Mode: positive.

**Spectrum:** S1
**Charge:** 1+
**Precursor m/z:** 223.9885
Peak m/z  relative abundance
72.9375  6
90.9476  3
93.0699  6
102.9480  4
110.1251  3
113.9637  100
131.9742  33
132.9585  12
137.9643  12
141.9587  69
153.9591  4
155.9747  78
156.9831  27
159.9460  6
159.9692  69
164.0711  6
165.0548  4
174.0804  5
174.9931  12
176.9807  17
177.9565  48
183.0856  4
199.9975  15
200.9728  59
Reads as inorganic or metal-containing ion. Estimated probability 0.80. Retention time: 3.5 min.

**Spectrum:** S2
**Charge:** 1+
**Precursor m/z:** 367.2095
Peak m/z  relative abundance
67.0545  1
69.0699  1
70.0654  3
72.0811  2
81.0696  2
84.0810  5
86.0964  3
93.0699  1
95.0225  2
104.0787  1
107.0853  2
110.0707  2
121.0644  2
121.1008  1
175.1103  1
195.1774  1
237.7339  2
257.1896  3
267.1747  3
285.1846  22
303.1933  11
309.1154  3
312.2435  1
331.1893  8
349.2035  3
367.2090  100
Losses from the precursor: 2 H2O to 331.1893, CH2O2 + H2O to 303.1933. Fragments with one fitting formula: 121.1008 C9H13+, 110.0707 C5H8N3+, 107.0853 C8H11+, 93.0699 C7H9+, 86.0964 C5H12N+, 84.0810 C5H10N+, 81.0696 C6H9+, 72.0811 C4H10N+, 70.0654 C4H8N+, 69.0699 C5H9+, 67.0545 C5H7+. Formula: undetermined. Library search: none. Retention time: 3.5 min.

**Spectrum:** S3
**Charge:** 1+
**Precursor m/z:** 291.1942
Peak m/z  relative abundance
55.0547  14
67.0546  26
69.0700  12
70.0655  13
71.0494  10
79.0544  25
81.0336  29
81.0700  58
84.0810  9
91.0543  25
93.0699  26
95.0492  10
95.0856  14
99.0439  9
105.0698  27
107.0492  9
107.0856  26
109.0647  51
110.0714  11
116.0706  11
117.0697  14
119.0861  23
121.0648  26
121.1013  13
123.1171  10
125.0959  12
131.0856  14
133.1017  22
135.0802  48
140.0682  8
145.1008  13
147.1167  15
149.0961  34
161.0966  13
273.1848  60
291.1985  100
Losses from the precursor: H2O to 273.1848. Fragments with one fitting formula: 149.0961 C10H13O+, 147.1167 C11H15+, 145.1008 C11H13+, 133.1017 C10H13+, 131.0856 C10H11+, 123.1171 C9H15+, 121.1013 C9H13+, 121.0648 C8H9O+, 119.0861 C9H11+, 117.0697 C9H9+, 110.0714 C5H8N3+, 109.0647 C7H9O+, 107.0856 C8H11+, 107.0492 C7H7O+, 105.0698 C8H9+, 99.0439 C5H7O2+, 95.0856 C7H11+, 95.0492 C6H7O+, 93.0699 C7H9+, 91.0543 C7H7+, 84.0810 C5H10N+, 81.0700 C6H9+, 81.0336 C5H5O+, 79.0544 C6H7+, 71.0494 C4H7O+, 70.0655 C4H8N+, 69.0700 C5H9+, 67.0546 C5H7+, 55.0547 C4H7+. Formula: undetermined. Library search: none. Retention time: 3.5 min.

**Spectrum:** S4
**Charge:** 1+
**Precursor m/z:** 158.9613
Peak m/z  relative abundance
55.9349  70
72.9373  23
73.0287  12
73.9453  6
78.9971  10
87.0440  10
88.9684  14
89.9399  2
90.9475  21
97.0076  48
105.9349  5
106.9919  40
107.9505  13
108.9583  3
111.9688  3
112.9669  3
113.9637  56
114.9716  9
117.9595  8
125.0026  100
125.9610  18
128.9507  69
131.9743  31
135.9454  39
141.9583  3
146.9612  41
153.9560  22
Reads as inorganic or metal-containing ion. Estimated probability 0.80. Retention time: 3.4 min.

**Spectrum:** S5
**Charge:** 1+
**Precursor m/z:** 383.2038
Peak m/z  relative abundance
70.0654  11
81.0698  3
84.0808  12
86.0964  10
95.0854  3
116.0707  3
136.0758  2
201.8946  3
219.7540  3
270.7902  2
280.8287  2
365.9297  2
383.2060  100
Fragments with one fitting formula: 136.0758 C8H10NO+, 116.0707 C5H10NO2+, 95.0854 C7H11+, 86.0964 C5H12N+, 84.0808 C5H10N+, 81.0698 C6H9+, 70.0654 C4H8N+. Formula: undetermined. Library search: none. Retention time: 3.5 min.

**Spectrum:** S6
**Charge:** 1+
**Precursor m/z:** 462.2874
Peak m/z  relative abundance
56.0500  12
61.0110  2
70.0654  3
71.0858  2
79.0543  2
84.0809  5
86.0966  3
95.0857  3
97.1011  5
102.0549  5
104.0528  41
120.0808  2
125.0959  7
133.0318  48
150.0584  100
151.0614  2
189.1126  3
Ion formula probably C23H44NO6S+. Estimated probability 0.72. Retention time: 3.5 min.
Peaks: m/z 56.0500 C3H6N+; m/z 84.0809 C5H10N+; m/z 97.1011 C7H13+; m/z 102.0549 C4H8NO2+; m/z 104.0528 C4H10NS+; m/z 125.0959 C8H13O+; m/z 133.0318 C5H9O2S+; m/z 150.0584 C5H12NO2S+

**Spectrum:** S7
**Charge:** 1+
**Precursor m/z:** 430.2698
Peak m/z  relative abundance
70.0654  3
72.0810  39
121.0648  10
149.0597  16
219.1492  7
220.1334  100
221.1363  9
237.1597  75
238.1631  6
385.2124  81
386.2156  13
Losses from the precursor: C2H7N to 385.2124. Tentative formulas, best first: C24H36N3O4+ (88% of fragment height). The first would be C24H35N3O4 as [M+H]+. Assuming C24H36N3O4+: peaks explained: 385.2124 C22H29N2O4+, 237.1597 C13H21N2O2+, 220.1334 C13H18NO2+, 219.1492 C13H19N2O+, 149.0597 C9H9O2+, 121.0648 C8H9O+, 72.0810 C4H10N+. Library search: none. Retention time: 3.6 min.

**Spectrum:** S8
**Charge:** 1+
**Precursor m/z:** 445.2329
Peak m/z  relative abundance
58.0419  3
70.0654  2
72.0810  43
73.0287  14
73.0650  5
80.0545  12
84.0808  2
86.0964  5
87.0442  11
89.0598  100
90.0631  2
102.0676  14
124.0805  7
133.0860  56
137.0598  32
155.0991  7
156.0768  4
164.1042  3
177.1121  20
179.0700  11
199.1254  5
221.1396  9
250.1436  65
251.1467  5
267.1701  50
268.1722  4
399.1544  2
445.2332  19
Tentatively JBIR-94, COc1cc(CCC(=O)NCCCCNC(=O)CCc2ccc(O)c(OC)c2)ccc1O or a related isomer (C24H32N2O6, [M+H]+). Estimated probability 0.52. Retention time: 3.4 min.
Possible structures for C24H32N2O6 [M+H]+ (probability): 41% JBIR-94, COc1cc(CCC(=O)NCCCCNC(=O)CCc2ccc(O)c(OC)c2)ccc1O; 3% COc1ccc(CCC(=O)NCCCCNC(=O)CCc2ccc(OC)c(O)c2)cc1O (in silico); 56% something else
Peaks: m/z 72.0810 C4H10N+; m/z 73.0287 C3H5O2+; m/z 73.0650 C4H9O+; m/z 86.0964 C5H12N+; m/z 87.0442 C4H7O2+; m/z 137.0598 C8H9O2+; m/z 179.0700 C10H11O3+; m/z 250.1436 C14H20NO3+; m/z 267.1701 C14H23N2O3+; m/z 445.2332 precursor

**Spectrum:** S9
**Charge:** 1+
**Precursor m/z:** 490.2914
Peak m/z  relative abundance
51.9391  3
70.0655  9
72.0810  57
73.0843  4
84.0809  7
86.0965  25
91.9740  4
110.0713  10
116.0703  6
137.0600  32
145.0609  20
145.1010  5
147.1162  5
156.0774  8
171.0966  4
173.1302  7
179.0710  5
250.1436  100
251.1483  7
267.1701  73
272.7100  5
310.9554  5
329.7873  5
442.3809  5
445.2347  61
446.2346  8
Ion formula probably C26H40N3O6+. Estimated probability 0.55. Retention time: 3.4 min.
Peaks: m/z 70.0655 C4H8N+; m/z 72.0810 C4H10N+; m/z 84.0809 C5H10N+; m/z 86.0965 C5H12N+; m/z 110.0713 C5H8N3+; m/z 116.0703 C5H10NO2+; m/z 137.0600 C8H9O2+; m/z 145.0609 C5H9N2O3+; m/z 145.1010 C11H13+; m/z 147.1162 C11H15+; m/z 156.0774 C6H10N3O2+; m/z 179.0710 C10H11O3+; m/z 250.1436 C14H20NO3+; m/z 267.1701 C14H23N2O3+; m/z 445.2347 C24H33N2O6+

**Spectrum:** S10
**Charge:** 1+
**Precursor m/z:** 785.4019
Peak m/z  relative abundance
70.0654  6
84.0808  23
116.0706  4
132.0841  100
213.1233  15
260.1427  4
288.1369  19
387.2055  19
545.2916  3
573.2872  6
C38H57N8O8S+; most likely C38H56N8O8S as [M+H]+. No structure assigned. Estimated probability 0.78. Retention time: 3.6 min.
Possible structures for C38H56N8O8S [M+H]+ (probability): 10% CSCCC(C(=O)NC(CCC(N)=O)C(=O)NC(C(=O)NC(Cc1c[nH]c2ccccc12)C(=O)N1CCCC1C(=O)N1CCCC1C(=O)O)C(C)C)N(C)C (in silico); 90% something else
Peaks: m/z 70.0654 C4H8N+; m/z 84.0808 C5H10N+; m/z 132.0841 C6H14NS+

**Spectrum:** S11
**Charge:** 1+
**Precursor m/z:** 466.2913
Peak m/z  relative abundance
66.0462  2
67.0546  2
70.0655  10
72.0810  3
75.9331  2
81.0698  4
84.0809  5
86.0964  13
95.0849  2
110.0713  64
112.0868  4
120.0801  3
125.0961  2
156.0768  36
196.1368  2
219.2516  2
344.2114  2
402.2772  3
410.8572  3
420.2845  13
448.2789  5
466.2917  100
Ion formula probably C24H40N3O6+. Estimated probability 0.53. Retention time: 3.5 min.
Peaks: m/z 70.0655 C4H8N+; m/z 72.0810 C4H10N+; m/z 81.0698 C6H9+; m/z 84.0809 C5H10N+; m/z 86.0964 C5H12N+; m/z 110.0713 C5H8N3+; m/z 112.0868 C5H10N3+; m/z 120.0801 C8H10N+; m/z 156.0768 C6H10N3O2+; m/z 420.2845 C23H38N3O4+; m/z 448.2789 C24H38N3O5+; m/z 466.2917 precursor

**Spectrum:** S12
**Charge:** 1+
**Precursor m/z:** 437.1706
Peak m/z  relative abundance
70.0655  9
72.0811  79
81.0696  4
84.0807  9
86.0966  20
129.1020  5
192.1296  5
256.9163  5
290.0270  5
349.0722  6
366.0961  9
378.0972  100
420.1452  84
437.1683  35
Ion formula probably C24H25N2O6+. Estimated probability 0.82. Retention time: 3.5 min.
Peaks: m/z 70.0655 C4H8N+; m/z 72.0811 C4H10N+; m/z 81.0696 C6H9+; m/z 84.0807 C5H10N+; m/z 86.0966 C5H12N+; m/z 129.1020 C6H13N2O+; m/z 349.0722 C20H13O6+; m/z 366.0961 C20H16NO6+; m/z 378.0972 C21H16NO6+; m/z 420.1452 C24H22NO6+; m/z 437.1683 precursor

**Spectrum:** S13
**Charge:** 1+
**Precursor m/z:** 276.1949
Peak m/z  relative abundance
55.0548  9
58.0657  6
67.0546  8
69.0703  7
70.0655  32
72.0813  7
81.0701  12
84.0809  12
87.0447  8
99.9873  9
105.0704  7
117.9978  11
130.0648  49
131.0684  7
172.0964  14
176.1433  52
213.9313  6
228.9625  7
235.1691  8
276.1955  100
Ion formula probably C17H26NO2+. Estimated probability 0.76. Retention time: 3.6 min.
Peaks: m/z 55.0548 C4H7+; m/z 58.0657 C3H8N+; m/z 67.0546 C5H7+; m/z 69.0703 C5H9+; m/z 70.0655 C4H8N+; m/z 72.0813 C4H10N+; m/z 81.0701 C6H9+; m/z 84.0809 C5H10N+; m/z 87.0447 C4H7O2+; m/z 105.0704 C8H9+; m/z 130.0648 C9H8N+; m/z 176.1433 C12H18N+; m/z 235.1691 C15H23O2+; m/z 276.1955 precursor

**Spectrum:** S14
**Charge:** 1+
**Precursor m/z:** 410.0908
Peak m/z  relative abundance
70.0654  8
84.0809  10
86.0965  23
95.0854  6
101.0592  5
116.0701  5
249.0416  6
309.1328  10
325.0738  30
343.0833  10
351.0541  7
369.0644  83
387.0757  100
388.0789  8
Fragments with one fitting formula: 116.0701 C5H10NO2+, 95.0854 C7H11+, 86.0965 C5H12N+, 84.0809 C5H10N+, 70.0654 C4H8N+. Formula: undetermined. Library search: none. Retention time: 3.5 min.

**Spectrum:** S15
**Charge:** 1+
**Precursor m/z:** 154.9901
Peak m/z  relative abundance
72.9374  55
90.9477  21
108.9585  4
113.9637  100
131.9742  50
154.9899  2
Reads as inorganic or metal-containing ion. Estimated probability 0.80. Retention time: 3.6 min.

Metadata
Organism or sample type: Mus musculus
Instrument: Q Exactive
Preparation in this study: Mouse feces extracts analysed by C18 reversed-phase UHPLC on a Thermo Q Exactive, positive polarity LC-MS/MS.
Sample metadata: genotype: wild type; medium: normal chow diet; material: feces
Study: SEED - Fpr1
Keywords: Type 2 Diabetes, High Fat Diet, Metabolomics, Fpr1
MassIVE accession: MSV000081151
